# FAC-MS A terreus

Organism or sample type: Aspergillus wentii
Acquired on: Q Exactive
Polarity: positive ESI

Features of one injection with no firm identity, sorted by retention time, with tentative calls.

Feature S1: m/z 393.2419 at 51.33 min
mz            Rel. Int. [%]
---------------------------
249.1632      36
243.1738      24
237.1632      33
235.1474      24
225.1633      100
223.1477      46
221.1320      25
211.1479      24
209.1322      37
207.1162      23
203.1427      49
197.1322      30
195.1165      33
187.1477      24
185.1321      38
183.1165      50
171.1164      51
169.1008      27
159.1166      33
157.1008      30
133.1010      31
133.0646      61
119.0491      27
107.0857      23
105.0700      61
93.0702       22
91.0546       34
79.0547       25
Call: Fragments with one fitting formula: 171.1164 C13H15+, 169.1008 C13H13+, 159.1166 C12H15+, 157.1008 C12H13+, 133.1010 C10H13+, 107.0857 C8H11+, 105.0700 C8H9+, 93.0702 C7H9+, 91.0546 C7H7+. Commonly read as 91.0546 (benzyl or tropylium), though other structures fit. Formula: undetermined. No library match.

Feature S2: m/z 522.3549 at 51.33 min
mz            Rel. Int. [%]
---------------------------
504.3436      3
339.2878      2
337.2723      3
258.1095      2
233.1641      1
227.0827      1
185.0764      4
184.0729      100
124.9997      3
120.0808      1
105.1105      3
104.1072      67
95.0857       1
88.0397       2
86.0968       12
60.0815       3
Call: Fragments with one fitting formula: 104.1072 C5H14NO+. Commonly read as 104.1072 (choline), though other structures fit. Formula: undetermined. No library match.

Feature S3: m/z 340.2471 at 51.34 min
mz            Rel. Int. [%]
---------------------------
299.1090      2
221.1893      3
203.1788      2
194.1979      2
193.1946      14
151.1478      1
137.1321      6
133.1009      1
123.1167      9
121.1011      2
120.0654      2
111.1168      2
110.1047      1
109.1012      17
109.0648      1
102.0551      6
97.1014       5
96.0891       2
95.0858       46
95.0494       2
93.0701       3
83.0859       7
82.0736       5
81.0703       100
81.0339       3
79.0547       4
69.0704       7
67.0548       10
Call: Fragments with one fitting formula: 137.1321 C10H17+, 123.1167 C9H15+, 109.1012 C8H13+, 102.0551 C4H8NO2+, 97.1014 C7H13+, 95.0858 C7H11+. Formula: undetermined. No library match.

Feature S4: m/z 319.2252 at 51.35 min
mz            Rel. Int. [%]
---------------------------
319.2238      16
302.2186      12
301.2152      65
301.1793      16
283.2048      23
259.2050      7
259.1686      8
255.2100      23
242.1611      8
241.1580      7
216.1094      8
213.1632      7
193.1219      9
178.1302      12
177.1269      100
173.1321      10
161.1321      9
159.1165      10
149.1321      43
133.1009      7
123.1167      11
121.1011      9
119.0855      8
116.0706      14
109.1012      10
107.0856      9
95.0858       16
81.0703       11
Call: Fragments with one fitting formula: 173.1321 C13H17+, 161.1321 C12H17+, 159.1165 C12H15+, 149.1321 C11H17+, 133.1009 C10H13+, 123.1167 C9H15+, 119.0855 C9H11+, 116.0706 C5H10NO2+, 109.1012 C8H13+, 107.0856 C8H11+, 95.0858 C7H11+. Formula: undetermined. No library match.

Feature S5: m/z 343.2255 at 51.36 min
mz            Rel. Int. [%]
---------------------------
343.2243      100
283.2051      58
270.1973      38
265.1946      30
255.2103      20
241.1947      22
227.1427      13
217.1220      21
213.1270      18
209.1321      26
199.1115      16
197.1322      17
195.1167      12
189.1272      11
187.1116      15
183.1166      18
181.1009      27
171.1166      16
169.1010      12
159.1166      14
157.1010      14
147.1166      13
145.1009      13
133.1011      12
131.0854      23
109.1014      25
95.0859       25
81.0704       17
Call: Fragments with one fitting formula: 171.1166 C13H15+, 169.1010 C13H13+, 159.1166 C12H15+, 157.1010 C12H13+, 147.1166 C11H15+, 145.1009 C11H13+, 133.1011 C10H13+, 131.0854 C10H11+, 109.1014 C8H13+. Formula: undetermined. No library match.

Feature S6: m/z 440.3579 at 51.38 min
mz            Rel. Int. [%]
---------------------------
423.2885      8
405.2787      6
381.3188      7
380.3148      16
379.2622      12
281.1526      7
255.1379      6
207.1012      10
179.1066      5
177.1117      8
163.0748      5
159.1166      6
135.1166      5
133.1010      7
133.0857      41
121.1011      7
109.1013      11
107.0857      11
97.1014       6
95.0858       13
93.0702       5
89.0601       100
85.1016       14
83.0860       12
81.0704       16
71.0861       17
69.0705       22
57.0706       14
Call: Fragments with one fitting formula: 159.1166 C12H15+, 133.1010 C10H13+, 133.0857 C6H13O3+, 109.1013 C8H13+, 107.0857 C8H11+, 97.1014 C7H13+, 95.0858 C7H11+. Commonly read as 133.0857 (polyethylene glycol unit), though other structures fit. Formula: undetermined. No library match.

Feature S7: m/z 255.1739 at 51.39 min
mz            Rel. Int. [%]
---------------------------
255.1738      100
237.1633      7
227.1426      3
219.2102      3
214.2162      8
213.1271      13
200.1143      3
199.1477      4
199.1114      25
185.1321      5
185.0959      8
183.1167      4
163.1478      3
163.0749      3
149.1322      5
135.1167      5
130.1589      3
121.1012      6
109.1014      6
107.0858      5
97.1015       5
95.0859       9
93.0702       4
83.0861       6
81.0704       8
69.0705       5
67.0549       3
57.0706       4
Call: Fragments with one fitting formula: 163.1478 C12H19+, 149.1322 C11H17+, 135.1167 C10H15+, 130.1589 C8H20N+, 109.1014 C8H13+, 107.0858 C8H11+, 93.0702 C7H9+. Formula: undetermined. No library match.

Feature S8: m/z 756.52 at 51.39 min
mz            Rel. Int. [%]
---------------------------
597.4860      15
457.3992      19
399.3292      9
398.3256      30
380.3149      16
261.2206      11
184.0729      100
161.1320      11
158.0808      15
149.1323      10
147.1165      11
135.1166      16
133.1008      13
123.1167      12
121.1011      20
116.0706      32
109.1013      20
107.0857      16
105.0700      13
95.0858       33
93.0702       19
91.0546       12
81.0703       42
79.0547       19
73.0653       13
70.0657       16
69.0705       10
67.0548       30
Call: Fragments with one fitting formula: 161.1320 C12H17+, 158.0808 C7H12NO3+, 149.1323 C11H17+, 147.1165 C11H15+, 135.1166 C10H15+, 133.1008 C10H13+, 123.1167 C9H15+, 116.0706 C5H10NO2+, 109.1013 C8H13+, 107.0857 C8H11+, 105.0700 C8H9+, 95.0858 C7H11+, 93.0702 C7H9+, 91.0546 C7H7+. Formula: undetermined. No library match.

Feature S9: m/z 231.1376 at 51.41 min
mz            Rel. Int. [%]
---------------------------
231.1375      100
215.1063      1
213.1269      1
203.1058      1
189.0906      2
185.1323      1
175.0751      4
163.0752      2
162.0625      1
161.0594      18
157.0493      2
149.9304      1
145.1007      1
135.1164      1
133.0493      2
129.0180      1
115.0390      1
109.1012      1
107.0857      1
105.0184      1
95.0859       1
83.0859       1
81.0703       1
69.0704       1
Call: Formula: undetermined. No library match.

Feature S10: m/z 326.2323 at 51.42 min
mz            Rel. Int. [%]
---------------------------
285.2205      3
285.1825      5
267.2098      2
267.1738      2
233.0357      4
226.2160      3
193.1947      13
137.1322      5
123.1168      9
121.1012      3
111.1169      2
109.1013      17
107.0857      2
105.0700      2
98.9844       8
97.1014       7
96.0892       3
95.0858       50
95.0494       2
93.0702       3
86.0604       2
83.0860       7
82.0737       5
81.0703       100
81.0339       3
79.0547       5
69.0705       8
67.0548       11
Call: Fragments with one fitting formula: 123.1168 C9H15+, 109.1013 C8H13+, 97.1014 C7H13+, 95.0858 C7H11+. Formula: undetermined. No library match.

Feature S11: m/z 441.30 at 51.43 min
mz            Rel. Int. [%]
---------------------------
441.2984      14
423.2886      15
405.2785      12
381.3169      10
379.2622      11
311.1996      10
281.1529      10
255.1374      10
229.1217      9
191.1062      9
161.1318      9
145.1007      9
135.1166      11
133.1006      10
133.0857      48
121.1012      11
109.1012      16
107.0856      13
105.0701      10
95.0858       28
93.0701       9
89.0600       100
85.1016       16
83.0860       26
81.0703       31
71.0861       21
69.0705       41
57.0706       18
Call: Fragments with one fitting formula: 161.1318 C12H17+, 145.1007 C11H13+, 135.1166 C10H15+, 133.1006 C10H13+, 133.0857 C6H13O3+, 109.1012 C8H13+, 107.0856 C8H11+, 105.0701 C8H9+, 95.0858 C7H11+, 93.0701 C7H9+, 89.0600 C4H9O2+. Commonly read as 133.0857 (polyethylene glycol unit), 89.0600 (polyethylene glycol unit), though other structures fit. Formula: undetermined. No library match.

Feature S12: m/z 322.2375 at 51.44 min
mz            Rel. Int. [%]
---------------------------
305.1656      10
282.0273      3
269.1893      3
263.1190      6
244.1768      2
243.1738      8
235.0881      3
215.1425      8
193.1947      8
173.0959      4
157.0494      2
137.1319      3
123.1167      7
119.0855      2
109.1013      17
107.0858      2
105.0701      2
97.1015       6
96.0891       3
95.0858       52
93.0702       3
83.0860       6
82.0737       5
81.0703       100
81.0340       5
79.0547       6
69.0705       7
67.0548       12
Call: Fragments with one fitting formula: 123.1167 C9H15+, 109.1013 C8H13+, 97.1015 C7H13+, 95.0858 C7H11+. Formula: undetermined. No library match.

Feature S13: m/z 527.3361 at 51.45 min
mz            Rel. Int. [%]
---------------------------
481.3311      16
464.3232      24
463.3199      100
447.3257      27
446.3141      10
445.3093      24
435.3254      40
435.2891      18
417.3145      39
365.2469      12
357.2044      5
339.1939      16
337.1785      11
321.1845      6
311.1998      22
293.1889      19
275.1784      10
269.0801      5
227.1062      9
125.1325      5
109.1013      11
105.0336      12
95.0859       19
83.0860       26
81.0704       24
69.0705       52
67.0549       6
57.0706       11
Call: Fragments with one fitting formula: 125.1325 C9H17+, 109.1013 C8H13+. Formula: undetermined. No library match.

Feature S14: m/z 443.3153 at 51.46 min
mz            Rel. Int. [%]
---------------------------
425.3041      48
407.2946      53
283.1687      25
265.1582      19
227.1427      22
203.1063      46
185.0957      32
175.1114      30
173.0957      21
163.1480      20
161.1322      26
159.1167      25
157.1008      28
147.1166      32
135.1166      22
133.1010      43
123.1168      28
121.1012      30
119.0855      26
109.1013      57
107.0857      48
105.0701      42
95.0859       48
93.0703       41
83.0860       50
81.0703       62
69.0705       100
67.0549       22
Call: Fragments with one fitting formula: 163.1480 C12H19+, 161.1322 C12H17+, 159.1167 C12H15+, 157.1008 C12H13+, 147.1166 C11H15+, 135.1166 C10H15+, 133.1010 C10H13+, 123.1168 C9H15+, 119.0855 C9H11+, 109.1013 C8H13+, 107.0857 C8H11+, 105.0701 C8H9+, 95.0859 C7H11+. Formula: undetermined. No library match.

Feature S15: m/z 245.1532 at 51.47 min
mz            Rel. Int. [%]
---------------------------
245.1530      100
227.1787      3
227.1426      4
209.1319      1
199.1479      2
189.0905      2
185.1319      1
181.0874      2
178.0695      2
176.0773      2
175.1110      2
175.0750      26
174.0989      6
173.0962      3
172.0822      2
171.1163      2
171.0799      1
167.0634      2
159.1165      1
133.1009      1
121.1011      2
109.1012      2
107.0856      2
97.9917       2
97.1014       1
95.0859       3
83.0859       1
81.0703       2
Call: Fragments with one fitting formula: 171.1163 C13H15+, 171.0799 C12H11O+, 109.1012 C8H13+, 107.0856 C8H11+, 97.1014 C7H13+, 95.0859 C7H11+. Formula: undetermined. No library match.

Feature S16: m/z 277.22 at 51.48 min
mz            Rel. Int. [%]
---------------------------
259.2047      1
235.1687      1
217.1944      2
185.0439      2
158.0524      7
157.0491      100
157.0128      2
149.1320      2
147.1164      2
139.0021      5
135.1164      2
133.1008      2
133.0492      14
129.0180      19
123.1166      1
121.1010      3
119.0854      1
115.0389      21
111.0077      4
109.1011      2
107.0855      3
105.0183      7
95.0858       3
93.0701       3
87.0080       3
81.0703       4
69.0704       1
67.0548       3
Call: Formula: undetermined. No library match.

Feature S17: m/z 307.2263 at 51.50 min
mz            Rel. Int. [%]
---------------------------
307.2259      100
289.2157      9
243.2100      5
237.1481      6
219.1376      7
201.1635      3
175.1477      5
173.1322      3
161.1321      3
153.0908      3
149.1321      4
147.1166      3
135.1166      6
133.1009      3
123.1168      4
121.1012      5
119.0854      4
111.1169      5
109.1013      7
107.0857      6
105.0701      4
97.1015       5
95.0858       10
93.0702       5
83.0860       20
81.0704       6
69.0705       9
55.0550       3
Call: Fragments with one fitting formula: 173.1322 C13H17+, 161.1321 C12H17+, 153.0908 C9H13O2+, 149.1321 C11H17+, 147.1166 C11H15+, 135.1166 C10H15+, 133.1009 C10H13+, 123.1168 C9H15+, 119.0854 C9H11+, 111.1169 C8H15+, 109.1013 C8H13+, 107.0857 C8H11+, 105.0701 C8H9+, 97.1015 C7H13+, 95.0858 C7H11+. Formula: undetermined. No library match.

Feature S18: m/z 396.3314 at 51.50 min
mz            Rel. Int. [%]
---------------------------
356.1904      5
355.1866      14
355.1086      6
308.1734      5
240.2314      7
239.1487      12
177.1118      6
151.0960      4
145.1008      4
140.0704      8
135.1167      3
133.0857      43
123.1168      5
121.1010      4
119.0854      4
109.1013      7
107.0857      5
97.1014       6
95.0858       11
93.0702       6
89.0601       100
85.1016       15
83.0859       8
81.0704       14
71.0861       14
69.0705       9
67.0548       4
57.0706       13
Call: Fragments with one fitting formula: 140.0704 C7H10NO2+, 133.0857 C6H13O3+, 109.1013 C8H13+, 107.0857 C8H11+, 97.1014 C7H13+, 95.0858 C7H11+. Commonly read as 133.0857 (polyethylene glycol unit), though other structures fit. Formula: undetermined. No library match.

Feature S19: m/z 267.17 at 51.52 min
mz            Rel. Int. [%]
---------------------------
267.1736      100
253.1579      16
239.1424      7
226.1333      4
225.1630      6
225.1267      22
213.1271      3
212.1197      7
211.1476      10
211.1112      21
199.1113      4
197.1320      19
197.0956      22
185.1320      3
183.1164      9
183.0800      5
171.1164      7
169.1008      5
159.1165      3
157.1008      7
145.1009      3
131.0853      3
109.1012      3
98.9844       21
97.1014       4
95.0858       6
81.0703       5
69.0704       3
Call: Fragments with one fitting formula: 171.1164 C13H15+, 159.1165 C12H15+, 157.1008 C12H13+, 145.1009 C11H13+, 131.0853 C10H11+, 109.1012 C8H13+, 97.1014 C7H13+, 95.0858 C7H11+. Formula: undetermined. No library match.
